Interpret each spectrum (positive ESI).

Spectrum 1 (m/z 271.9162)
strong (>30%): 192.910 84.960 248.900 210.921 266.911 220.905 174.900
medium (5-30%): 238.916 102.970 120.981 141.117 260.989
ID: Reads as inorganic or metal-containing ion. Confidence 0.80. Elutes at 0.1 min.

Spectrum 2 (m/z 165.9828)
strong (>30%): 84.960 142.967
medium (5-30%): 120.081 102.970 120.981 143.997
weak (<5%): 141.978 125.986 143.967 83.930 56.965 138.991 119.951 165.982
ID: Reads as inorganic or metal-containing ion. Confidence 0.80. Elutes at 0.2 min.

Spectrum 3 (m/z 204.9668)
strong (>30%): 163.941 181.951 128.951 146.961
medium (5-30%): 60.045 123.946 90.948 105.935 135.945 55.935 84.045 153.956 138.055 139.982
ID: Reads as inorganic or metal-containing ion. Confidence 0.80. Elutes at 0.2 min.

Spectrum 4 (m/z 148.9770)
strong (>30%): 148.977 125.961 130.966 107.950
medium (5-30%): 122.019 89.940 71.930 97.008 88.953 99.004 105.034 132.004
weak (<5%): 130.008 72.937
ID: Likely iron adduct ion: FeC2H7NO3+. Confidence 0.97. Elutes at 0.2 min.

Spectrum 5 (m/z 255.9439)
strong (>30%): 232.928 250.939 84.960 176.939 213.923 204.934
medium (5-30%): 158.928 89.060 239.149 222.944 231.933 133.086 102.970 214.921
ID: Reads as inorganic or metal-containing ion. Confidence 0.80. Elutes at 0.2 min.

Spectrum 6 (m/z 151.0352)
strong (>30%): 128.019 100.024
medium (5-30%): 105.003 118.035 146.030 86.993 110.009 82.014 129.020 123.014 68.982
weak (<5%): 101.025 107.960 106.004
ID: Likely magnesium adduct ion: MgC5H7N2O2+. Confidence 0.79. Elutes at 0.2 min.

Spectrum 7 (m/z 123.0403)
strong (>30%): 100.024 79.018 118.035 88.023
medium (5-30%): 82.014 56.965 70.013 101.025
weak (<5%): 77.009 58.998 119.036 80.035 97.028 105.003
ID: Likely magnesium adduct ion: MgC4H7N2O+. A better scan would help confirm this. Confidence 0.85. Elutes at 0.2 min.

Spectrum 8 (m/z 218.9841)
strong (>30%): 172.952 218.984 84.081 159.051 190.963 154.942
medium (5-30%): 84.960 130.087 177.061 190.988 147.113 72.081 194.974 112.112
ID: Reads as inorganic or metal-containing ion. A better scan would help confirm this. Confidence 0.78. Elutes at 0.2 min.

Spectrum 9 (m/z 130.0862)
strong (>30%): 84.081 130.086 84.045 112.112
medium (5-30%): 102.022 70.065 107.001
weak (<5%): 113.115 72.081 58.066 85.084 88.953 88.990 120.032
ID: Mass differences fit CH2O2 to 84.081, C2H6O to 84.045. Tentatively Pipecolic acid, O=C(O)C1CCCCN1 (C6H11NO2, [M+H]+). Class: Carboxylic acids and derivatives. A better scan would help confirm this. Confidence 0.59. Elutes at 0.2 min.
Chance of each structure for C6H11NO2 [M+H]+: Pipecolic acid, O=C(O)C1CCCCN1: 59%; something else: 41%

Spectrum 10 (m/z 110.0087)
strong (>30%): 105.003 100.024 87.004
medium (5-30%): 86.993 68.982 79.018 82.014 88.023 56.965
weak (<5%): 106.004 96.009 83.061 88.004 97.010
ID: Likely magnesium adduct ion: MgC3H4NO2+. Confidence 0.88. Elutes at 0.2 min.

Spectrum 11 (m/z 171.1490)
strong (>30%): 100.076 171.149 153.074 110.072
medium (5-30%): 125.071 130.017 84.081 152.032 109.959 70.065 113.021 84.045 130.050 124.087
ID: Best ion formula, uncertain: C9H19N2O+. Elutes at 0.2 min.

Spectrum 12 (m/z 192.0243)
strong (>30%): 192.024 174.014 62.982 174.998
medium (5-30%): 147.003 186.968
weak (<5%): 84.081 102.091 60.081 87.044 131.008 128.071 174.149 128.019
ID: Mass differences fit NH3 to 174.998, H2O to 174.014, CH3NO to 147.003, C5H7NO3 to 62.982. Elutes at 0.3 min.

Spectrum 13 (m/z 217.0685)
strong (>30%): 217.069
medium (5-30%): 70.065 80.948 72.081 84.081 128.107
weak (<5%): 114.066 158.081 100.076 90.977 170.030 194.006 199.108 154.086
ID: By mass alone: 114.066 C4H8N3O+, 70.065 C4H8N+. Often a marker: 70.065 (proline immonium); isomers are possible. Elutes at 0.3 min.

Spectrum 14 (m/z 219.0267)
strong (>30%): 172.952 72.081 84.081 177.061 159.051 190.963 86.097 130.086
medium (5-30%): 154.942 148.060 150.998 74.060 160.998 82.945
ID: By mass alone: 74.060 C3H8NO+. Elutes at 0.3 min.

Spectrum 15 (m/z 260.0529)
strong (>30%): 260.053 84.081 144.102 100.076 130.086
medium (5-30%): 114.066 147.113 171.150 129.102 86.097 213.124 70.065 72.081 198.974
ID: Best ion formula, uncertain: C8H15KNO6+. This ion alone may not settle the call. Confidence 0.53. Elutes at 0.3 min.
